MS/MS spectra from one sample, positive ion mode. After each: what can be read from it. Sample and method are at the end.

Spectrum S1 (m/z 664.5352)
strong (>30%): 227.200 [C14H27O2+]
medium (5-30%): 171.138 [C10H19O2+] 199.169 [C12H23O2+] 228.204 255.231 [C16H31O2+] 283.262 [C18H35O2+]
-> Tentatively CCCCCCCCCCCCCCCC(=O)OCCOCCOCCOCCOCCOCCOC(=O)CCCCCCC or a related isomer (C36H70O9, [M+NH4]+). Estimated probability 0.52. Retention time: 9.5 min.
Structure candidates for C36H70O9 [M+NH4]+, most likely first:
  CCCCCCCCCCCCCCCC(=O)OCCOCCOCCOCCOCCOCCOC(=O)CCCCCCC 0.29
  CCCCCCCCCCCC(=O)OCCOCCOCCOCCOCCOCCOC(=O)CCCCCCCCCCC 0.28
  CCCCCCCCCCCCCC(=O)OCCOCCOCCOCCOCCOCCOC(=O)CCCCCCCCC (in silico) 0.04
  none of these 0.39

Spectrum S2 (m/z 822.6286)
strong (>30%): 171.138 [C10H19O2+] 309.278 [C20H37O2+]
medium (5-30%): 59.050 [C3H7O+] 101.060 [C5H9O2+] 310.282
weak (<5%): 57.070 [C4H9+] 67.055 69.070 81.070 89.060 95.086 97.101 117.091 172.141 227.201 [C14H27O2+] 255.231
-> Tentative composition C44H88NO12+. Estimated probability 0.66. Retention time: 9.4 min.

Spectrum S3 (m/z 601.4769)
strong (>30%): 59.049 [C3H7O+] 227.200 [C14H27O2+] 228.204 255.231 [C16H31O2+] 256.235
medium (5-30%): 57.070 [C4H9+] 71.086 [C5H11+] 81.070 [C6H9+] 87.044 [C4H7O2+] 95.085 [C7H11+] 109.101 [C8H13+] 117.091 [C6H13O2+] 319.224 [C18H32NaO3+] 583.470 [C36H64NaO4+ (H2O lost)] 601.483 [C36H66NaO5+ (precursor)]
weak (<5%): 55.055 [C4H7+] 57.034 [C3H5O+] 101.059 [C5H9O2+]
-> Tentative composition C36H66NaO5+. This scan alone may not settle the call. Estimated probability 0.77. Retention time: 9.4 min.

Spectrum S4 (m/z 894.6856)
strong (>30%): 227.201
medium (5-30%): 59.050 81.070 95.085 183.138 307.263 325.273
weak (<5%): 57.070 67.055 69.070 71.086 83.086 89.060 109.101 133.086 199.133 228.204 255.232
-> Small ions: 95.085 C7H11+, 81.070 C6H9+, 59.050 C3H7O+. Retention time: 9.5 min.

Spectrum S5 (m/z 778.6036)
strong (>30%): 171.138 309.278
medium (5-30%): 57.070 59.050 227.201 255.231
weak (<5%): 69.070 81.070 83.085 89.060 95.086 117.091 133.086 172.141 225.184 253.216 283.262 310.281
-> Small ions: 59.050 C3H7O+, 57.070 C4H9+. Retention time: 9.5 min.

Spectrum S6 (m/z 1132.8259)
strong (>30%): 227.201 [C14H27O2+] 255.232 [C16H31O2+]
medium (5-30%): 89.060 [C4H9O2+] 199.169 [C12H23O2+] 283.262 [C18H35O2+]
weak (<5%): 57.070 [C4H9+] 71.086 [C5H11+] 81.070 [C6H9+] 87.044 95.086 [C7H11+] 109.101 133.086 228.204 256.235
-> Tentative composition C58H118NO19+. Estimated probability 0.54. Retention time: 9.5 min.
Structure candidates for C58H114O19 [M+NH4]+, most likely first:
  CCCCCCCCCCCCCC(=O)OCCOCCOCCOCCOCCOCCOCCOCCOCCOCCOCCOCCOCCOCCOCCOCCOC(=O)CCCCCCCCCCC (in silico) 0.16
  none of these 0.84

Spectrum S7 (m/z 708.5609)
strong (>30%): 227.200 [C14H27O2+]
medium (5-30%): 171.138 [C10H19O2+] 199.169 [C12H23O2+] 228.204 255.231 [C16H31O2+] 283.262 [C18H35O2+]
weak (<5%): 57.070
-> Ion C38H78NO10+, likely [M+NH4]+ of C38H74O10; structure open. Estimated probability 0.83. Retention time: 9.4 min.
Structure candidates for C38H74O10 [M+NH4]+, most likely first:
  CCCCCCCCCCCC(=O)OCCOCCOCCOCCOCCOCCOCCOC(=O)CCCCCCCCCCC 0.30
  CCCCCCCCCCCCCCCC(=O)OCCOCCOCCOCCOCCOCCOCCOC(=O)CCCCCCC 0.27
  none of these 0.43

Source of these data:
Organism or sample type: Homo sapiens
Acquired on: Q Exactive
Study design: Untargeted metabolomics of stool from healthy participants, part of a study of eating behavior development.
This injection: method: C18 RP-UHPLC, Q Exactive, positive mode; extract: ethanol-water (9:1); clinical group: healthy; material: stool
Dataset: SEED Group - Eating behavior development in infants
